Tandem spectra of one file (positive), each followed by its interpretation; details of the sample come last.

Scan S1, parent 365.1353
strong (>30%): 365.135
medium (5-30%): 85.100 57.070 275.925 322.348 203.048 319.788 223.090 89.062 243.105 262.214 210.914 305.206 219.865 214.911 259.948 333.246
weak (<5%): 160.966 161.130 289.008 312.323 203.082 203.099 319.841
Low-mass fragments fit 85.100 C6H13+, 57.070 C4H9+.

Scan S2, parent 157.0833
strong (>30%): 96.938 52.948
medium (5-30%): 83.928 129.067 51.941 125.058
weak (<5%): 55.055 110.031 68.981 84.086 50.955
Reads as inorganic or metal-containing ion.

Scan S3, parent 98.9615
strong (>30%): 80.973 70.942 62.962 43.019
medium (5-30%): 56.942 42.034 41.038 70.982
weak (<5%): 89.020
Reads as inorganic or metal-containing ion.

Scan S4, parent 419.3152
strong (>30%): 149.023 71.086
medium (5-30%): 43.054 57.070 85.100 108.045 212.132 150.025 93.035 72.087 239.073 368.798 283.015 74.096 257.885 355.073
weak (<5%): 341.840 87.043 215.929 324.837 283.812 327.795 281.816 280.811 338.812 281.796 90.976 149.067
Best ion formula, uncertain: C26H43O4+. This spectrum alone may not be enough to confirm it.
Peak formulas, by exact mass: m/z 149.023 C8H5O3+; m/z 85.100 C6H13+; m/z 71.086 C5H11+; m/z 57.070 C4H9+; m/z 43.054 C3H7+

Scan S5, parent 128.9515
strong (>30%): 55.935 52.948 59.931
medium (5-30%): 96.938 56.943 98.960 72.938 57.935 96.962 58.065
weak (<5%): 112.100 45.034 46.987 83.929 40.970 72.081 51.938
Reads as inorganic or metal-containing ion.

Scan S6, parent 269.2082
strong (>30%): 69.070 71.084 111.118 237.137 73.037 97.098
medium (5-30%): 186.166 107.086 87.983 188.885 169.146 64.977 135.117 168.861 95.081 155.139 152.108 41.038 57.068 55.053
Low-mass fragments fit 69.070 C5H9+, 41.038 C3H5+.

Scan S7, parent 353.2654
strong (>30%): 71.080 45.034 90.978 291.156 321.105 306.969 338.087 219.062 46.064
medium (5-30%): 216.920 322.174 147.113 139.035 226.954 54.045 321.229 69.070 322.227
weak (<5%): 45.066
Low-mass fragments fit 69.070 C5H9+, 45.034 C2H5O+.

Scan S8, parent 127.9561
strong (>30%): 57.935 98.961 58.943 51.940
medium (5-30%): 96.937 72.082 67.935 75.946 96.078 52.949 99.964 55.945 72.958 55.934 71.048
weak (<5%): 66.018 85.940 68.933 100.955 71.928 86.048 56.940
Reads as inorganic or metal-containing ion.

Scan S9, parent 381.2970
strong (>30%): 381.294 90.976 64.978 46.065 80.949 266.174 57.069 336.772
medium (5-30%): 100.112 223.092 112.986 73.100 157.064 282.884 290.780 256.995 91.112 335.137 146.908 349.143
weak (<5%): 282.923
Low-mass fragments fit 100.112 C6H14N+, 57.069 C4H9+, 46.065 C2H8N+.

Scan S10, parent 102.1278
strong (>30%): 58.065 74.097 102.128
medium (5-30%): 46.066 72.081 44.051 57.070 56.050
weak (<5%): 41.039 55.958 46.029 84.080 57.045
Likely Triethylamine, CCN(CC)CC (C6H15N, [M+H]+). Likely class: Organonitrogen compounds.
Peak formulas, by exact mass: m/z 102.128 C6H16N+ precursor; m/z 74.097 C4H12N+ (loss of C2H4); m/z 72.081 C4H10N+ (loss of C2H6); m/z 58.065 C3H8N+ (loss of C3H8); m/z 57.070 C4H9+ (loss of C2H7N); m/z 46.066 C2H8N+ (loss of C4H8); m/z 41.039 C3H5+ (loss of C3H11N)
Chance of each structure for C6H15N [M+H]+: Triethylamine, CCN(CC)CC, p=0.80; other, p=0.20

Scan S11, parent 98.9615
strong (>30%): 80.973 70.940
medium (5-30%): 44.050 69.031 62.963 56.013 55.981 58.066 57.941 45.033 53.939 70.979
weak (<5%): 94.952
Not annotated.

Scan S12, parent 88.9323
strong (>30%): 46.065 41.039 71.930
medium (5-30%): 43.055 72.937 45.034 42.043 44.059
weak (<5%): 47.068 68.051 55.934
Likely iron adduct ion: FeHO2+.

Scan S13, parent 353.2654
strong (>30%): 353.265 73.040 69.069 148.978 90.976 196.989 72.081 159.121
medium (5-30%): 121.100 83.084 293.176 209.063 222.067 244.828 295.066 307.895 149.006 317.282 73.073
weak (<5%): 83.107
Low-mass fragments fit 83.084 C6H11+, 73.040 C2H5N2O+, 72.081 C4H10N+, 69.069 C5H9+.

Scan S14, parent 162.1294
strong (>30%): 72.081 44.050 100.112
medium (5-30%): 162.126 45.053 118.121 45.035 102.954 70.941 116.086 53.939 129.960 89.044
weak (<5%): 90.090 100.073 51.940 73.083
Low-mass fragments fit 44.050 C2H6N+.

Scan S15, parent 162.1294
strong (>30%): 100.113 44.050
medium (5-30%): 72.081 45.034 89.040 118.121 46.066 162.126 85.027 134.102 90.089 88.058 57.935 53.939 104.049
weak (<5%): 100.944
Low-mass fragments fit 72.081 C4H10N+, 44.050 C2H6N+.

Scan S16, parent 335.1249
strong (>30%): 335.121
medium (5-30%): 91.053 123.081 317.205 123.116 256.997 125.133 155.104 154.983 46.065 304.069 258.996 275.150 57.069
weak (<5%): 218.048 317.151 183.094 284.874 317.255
Low-mass fragments fit 125.133 C9H17+, 123.116 C9H15+, 123.081 C8H11O+, 57.069 C4H9+, 46.065 C2H8N+.

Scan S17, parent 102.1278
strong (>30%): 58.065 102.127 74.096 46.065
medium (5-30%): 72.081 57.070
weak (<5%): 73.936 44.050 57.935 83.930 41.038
Likely Triethylamine, CCN(CC)CC (C6H15N, [M+H]+). Likely class: Organonitrogen compounds.
Peak formulas, by exact mass: m/z 102.127 C6H16N+ precursor; m/z 74.096 C4H12N+ (loss of C2H4); m/z 72.081 C4H10N+ (loss of C2H6); m/z 58.065 C3H8N+ (loss of C3H8); m/z 57.070 C4H9+ (loss of C2H7N); m/z 46.065 C2H8N+ (loss of C4H8)
Chance of each structure for C6H15N [M+H]+: Triethylamine, CCN(CC)CC, p=0.80; other, p=0.20

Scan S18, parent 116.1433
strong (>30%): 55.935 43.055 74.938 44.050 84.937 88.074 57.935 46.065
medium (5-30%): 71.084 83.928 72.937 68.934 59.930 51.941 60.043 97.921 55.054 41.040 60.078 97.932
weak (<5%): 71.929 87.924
Likely formula C7H17N ([M+H]+, ion C7H18N+). Much of the strong signal is not assigned to this ion.

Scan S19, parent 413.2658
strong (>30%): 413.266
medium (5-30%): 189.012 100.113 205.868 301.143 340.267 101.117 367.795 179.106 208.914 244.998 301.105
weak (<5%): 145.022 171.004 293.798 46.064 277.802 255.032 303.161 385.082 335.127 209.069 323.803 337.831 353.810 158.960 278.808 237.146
Best ion formula, uncertain: C24H38NaO4+.

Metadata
Source: Homo sapiens
Mass spectrometer: 6545 Q-TOF LC/MS
Project: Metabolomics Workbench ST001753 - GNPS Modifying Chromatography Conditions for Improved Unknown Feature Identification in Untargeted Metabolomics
Keywords: GNPS
